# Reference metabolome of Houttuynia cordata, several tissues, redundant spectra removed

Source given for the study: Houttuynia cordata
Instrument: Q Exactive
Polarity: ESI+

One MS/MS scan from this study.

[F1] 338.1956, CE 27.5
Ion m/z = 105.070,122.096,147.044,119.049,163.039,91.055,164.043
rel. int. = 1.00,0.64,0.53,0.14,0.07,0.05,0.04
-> Tentative composition C18H28NO5+. (p = 0.80).
Peak assignments: 91.055: C7H7+ | 105.070: C8H9+ | 119.049: C8H7O+ | 122.096: C8H12N+ | 147.044: C9H7O2+ | 163.039: C9H7O3+
